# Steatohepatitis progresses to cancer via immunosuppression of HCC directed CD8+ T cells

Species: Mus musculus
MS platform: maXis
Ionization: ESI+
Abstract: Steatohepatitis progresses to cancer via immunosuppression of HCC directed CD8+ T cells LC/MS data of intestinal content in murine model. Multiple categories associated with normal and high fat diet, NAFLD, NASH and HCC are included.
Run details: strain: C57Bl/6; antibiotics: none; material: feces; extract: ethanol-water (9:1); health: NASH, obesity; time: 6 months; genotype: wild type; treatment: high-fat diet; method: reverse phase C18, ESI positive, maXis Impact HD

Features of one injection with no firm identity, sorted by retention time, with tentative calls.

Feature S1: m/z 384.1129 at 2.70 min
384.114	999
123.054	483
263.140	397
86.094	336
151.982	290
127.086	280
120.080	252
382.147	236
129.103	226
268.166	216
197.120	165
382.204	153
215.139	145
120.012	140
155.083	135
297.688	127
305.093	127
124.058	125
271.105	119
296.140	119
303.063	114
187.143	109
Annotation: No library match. No confident formula. By mass alone: 129.103 C6H13N2O+, 120.080 C8H10N+. Often a marker: 120.080 (phenylalanine immonium); isomers are possible.

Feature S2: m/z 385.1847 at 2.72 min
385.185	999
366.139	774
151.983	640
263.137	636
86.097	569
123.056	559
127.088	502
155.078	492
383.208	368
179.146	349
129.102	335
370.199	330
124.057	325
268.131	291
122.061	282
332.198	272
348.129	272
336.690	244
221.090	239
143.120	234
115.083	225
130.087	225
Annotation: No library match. No confident formula. By mass alone: 122.061 C7H8NO+.

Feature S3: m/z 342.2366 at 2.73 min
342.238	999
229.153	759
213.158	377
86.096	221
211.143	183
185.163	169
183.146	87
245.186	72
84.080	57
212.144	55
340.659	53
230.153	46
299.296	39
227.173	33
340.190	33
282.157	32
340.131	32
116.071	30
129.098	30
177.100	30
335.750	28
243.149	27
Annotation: Peaks explained: 229.153 C11H21N2O3+, 213.158 C11H21N2O2+, 211.143 C11H19N2O2+, 86.096 C5H12N+. Tentatively diprotin A, CCC(C)C(N)C(=O)N1CCCC1C(=O)NC(C(=O)O)C(C)CC or a related isomer (C17H31N3O4, [M+H]+). (p = 0.59).
Candidates for C17H31N3O4 [M+H]+, with the chance of each: diprotin A, CCC(C)C(N)C(=O)N1CCCC1C(=O)NC(C(=O)O)C(C)CC (0.15) | none of these (0.85)

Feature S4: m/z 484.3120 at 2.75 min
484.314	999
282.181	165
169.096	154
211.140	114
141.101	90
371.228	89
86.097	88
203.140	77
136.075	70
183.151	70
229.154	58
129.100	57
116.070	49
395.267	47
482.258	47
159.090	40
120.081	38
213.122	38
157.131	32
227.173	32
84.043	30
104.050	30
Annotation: Main product ions: 282.181 C14H24N3O3+, 169.096 C8H13N2O2+. Best ion formula, uncertain: C23H42N5O6+. (p = 0.57).
Candidates for C23H41N5O6 [M+H]+, with the chance of each: CCC(C)C(NC(=O)C(C)NC(=O)C1CCCN1)C(=O)NC(C(=O)NC(C)C(=O)O)C(C)CC (in silico) (0.11) | none of these (0.89)

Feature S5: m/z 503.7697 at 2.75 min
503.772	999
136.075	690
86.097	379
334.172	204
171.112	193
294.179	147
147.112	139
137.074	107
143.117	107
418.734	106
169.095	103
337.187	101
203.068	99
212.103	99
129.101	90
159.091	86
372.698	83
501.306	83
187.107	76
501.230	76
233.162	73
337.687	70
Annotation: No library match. No confident formula. By mass alone: 147.112 C6H15N2O2+.

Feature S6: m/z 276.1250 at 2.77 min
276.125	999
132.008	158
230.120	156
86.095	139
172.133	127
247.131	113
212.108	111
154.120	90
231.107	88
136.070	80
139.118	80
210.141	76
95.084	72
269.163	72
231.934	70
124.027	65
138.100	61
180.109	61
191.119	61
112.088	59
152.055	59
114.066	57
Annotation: Best ion formula, uncertain: C12H22NO4S+. A better scan would help confirm this.

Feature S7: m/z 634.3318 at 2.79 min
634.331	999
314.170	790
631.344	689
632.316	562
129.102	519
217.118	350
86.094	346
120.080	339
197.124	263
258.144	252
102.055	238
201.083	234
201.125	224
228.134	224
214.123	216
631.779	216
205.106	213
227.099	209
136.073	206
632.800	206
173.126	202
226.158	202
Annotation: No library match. No confident formula. By mass alone: 120.080 C8H10N+, 102.055 C4H8NO2+. Often a marker: 120.080 (phenylalanine immonium); isomers are possible.

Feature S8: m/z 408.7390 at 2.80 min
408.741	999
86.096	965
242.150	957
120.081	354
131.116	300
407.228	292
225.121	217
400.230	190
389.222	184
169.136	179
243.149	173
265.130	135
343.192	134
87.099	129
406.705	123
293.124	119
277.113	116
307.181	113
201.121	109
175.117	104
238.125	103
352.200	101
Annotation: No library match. No confident formula. By mass alone: 120.081 C8H10N+, 86.096 C5H12N+. Often a marker: 120.081 (phenylalanine immonium), 86.096 (leucine or isoleucine immonium); isomers are possible.

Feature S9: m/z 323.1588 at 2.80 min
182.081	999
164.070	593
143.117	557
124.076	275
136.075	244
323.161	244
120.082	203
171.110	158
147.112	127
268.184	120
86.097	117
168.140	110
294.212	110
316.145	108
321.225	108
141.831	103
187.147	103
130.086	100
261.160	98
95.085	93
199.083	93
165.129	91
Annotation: Best ion formula, uncertain: C16H23N2O5+. A better scan would help confirm this. (p = 0.85)

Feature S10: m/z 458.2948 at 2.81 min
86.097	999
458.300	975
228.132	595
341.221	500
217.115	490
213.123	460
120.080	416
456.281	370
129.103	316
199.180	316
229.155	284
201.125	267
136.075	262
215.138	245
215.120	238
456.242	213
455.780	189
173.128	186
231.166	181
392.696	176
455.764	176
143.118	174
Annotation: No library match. No confident formula. By mass alone: 120.080 C8H10N+, 86.097 C5H12N+. Often a marker: 120.080 (phenylalanine immonium), 86.097 (leucine or isoleucine immonium); isomers are possible.

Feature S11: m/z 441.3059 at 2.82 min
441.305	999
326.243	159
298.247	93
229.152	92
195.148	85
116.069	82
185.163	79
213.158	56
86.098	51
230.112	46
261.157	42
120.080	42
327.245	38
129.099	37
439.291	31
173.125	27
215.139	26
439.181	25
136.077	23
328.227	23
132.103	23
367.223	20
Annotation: Main product ions: 326.243 C17H32N3O3+, 298.247 C16H32N3O2+. C22H41N4O5+; most likely C22H40N4O5 as [M+H]+. No structure assigned. (p = 0.90)

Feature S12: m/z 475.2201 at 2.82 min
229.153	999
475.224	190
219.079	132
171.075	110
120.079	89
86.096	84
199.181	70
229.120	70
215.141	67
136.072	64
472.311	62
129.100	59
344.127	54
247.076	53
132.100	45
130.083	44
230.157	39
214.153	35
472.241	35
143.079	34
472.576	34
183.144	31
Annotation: Main product ions: 229.153 C11H21N2O3+, 171.075 C7H11N2O3+. C20H35N4O7S+; most likely C20H34N4O7S as [M+H]+. No structure assigned. (p = 0.76).
Candidates for C20H34N4O7S [M+H]+, with the chance of each: CCC(C)C(NC(=O)C1CCCN1C(=O)C(CCSC)NC(=O)C(N)CC(=O)O)C(=O)O (in silico) (0.09) | CSCCC(NC(=O)C(N)CC(=O)O)C(=O)N1CCCC1C(=O)NC(CC(C)C)C(=O)O (in silico) (0.04) | none of these (0.87)

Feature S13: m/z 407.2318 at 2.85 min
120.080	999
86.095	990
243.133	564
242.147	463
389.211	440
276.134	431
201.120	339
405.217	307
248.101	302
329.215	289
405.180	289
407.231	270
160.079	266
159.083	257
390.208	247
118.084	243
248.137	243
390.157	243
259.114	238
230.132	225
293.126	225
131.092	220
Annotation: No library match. Ranked ion formulas (unconfirmed): C17H35N4O5S+, score 0.10. By mass alone: 120.080 C8H10N+, 86.095 C5H12N+. Often a marker: 120.080 (phenylalanine immonium), 86.095 (leucine or isoleucine immonium); isomers are possible.

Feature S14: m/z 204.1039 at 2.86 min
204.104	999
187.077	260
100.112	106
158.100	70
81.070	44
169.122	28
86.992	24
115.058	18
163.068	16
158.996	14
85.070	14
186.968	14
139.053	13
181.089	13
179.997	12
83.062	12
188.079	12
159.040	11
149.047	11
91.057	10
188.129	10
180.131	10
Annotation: Best ion formula, uncertain: C9H18NO2S+. The call may need more than this one scan. (p = 0.78).
Candidates for C9H17NO2S [M+H]+, with the chance of each: 2-pentyl-1,3-thiazolidine-4-carboxylic acid, CCCCCC1NC(C(=O)O)CS1 (0.18) | 2-pentan-2-yl-1,3-thiazolidine-4-carboxylic acid, CCCC(C)C1NC(C(=O)O)CS1 (0.07) | CC(C)CCC1NC(C(=O)O)CS1 (in silico) (0.04) | none of these (0.71)

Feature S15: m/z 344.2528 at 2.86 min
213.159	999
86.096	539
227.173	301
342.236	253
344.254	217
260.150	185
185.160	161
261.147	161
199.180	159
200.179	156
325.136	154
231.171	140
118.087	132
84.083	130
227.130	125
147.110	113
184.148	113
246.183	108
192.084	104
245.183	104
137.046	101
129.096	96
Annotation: Best ion formula, uncertain: C17H34N3O4+. (p = 0.61)

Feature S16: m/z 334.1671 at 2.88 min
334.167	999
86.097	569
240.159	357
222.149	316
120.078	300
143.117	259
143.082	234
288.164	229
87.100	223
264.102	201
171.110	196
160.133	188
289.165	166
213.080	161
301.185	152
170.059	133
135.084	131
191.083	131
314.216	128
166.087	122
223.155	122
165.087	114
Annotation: Ion formula C15H28NO5S+; adduct and structure open. A better scan would help confirm this.

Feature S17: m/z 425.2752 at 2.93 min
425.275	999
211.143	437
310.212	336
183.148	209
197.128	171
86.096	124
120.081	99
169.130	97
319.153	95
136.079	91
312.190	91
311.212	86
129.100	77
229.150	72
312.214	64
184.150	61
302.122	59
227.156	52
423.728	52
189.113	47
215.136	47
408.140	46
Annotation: Assigned ions: 211.143 C11H19N2O2+, 183.148 C10H19N2O+. Best ion formula, uncertain: C21H37N4O5+. (p = 0.59)

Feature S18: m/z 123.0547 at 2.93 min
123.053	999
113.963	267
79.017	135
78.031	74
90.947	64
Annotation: C6H7N2O+; most likely C6H6N2O as [M+H]+. No structure assigned.

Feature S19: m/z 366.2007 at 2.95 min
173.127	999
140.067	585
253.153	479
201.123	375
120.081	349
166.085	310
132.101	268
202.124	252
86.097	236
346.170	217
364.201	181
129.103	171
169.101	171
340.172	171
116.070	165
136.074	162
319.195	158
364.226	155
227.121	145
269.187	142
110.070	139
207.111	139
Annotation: Fragments: 253.153 C13H21N2O3+, 201.123 C9H17N2O3+, 173.127 C8H17N2O2+, 120.081 C8H10N+. Best ion formula, uncertain: C18H28N3O5+. (p = 0.83).
Candidates for C18H27N3O5 [M+H]+, with the chance of each: Ser-Leu-Phe, CC(C)CC(NC(=O)C(N)CO)C(=O)NC(Cc1ccccc1)C(=O)O (0.13) | Ser-Ile-Phe, CCC(C)C(NC(=O)C(N)CO)C(=O)NC(Cc1ccccc1)C(=O)O (0.12) | Leu-Ser-Phe, CC(C)CC(N)C(=O)NC(CO)C(=O)NC(Cc1ccccc1)C(=O)O (0.10) | CC(C)CC(NC(=O)C(O)CN)C(=O)NC(Cc1ccccc1)C(=O)O (0.04) | Thr-Val-Phe, CC(C)C(NC(=O)C(N)C(C)O)C(=O)NC(Cc1ccccc1)C(=O)O (0.04) | none of these (0.57)

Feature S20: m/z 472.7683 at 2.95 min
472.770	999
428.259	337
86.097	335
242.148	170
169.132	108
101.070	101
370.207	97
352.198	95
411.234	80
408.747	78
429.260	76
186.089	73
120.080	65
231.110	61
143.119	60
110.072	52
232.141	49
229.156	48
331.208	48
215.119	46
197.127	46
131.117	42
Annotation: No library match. No confident formula. By mass alone: 120.080 C8H10N+, 101.070 C4H9N2O+, 86.097 C5H12N+. Often a marker: 120.080 (phenylalanine immonium), 86.097 (leucine or isoleucine immonium); isomers are possible.

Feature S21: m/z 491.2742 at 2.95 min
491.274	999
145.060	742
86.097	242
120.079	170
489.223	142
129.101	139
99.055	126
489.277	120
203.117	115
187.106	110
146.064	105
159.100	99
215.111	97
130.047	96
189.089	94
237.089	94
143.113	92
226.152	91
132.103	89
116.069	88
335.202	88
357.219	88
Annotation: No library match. No confident formula. By mass alone: 116.069 C5H10NO2+, 99.055 C4H7N2O+.

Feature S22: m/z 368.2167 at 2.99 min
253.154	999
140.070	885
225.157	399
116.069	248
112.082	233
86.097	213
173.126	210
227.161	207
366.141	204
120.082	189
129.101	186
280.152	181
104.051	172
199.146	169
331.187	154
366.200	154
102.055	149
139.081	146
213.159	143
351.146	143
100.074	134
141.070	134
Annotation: Fragment formulas: 253.154 C13H21N2O3+, 225.157 C12H21N2O2+, 140.070 C7H10NO2+. Best ion formula, uncertain: C18H30N3O5+. (p = 0.80).
Candidates, with the chance of each: [propylamino-3-hydroxy-butan-1,4-dionyl]-isoleucyl-proline, CCCNC(=O)C(O)CC(=O)NC(C(=O)N1CCCC1C(=O)O)C(C)CC as [M+H-H2O]+ (0.06) | CC(=O)N1CCCC1C(=O)NC(CC(C)C)C(=O)N1CCCC1C(=O)O as [M+H]+ (in silico) (0.04) | CCC(C)C(NC(=O)C1CCCN1C(C)=O)C(=O)N1CCCC1C(=O)O as [M+H]+ (in silico) (0.03) | none of these (0.87)
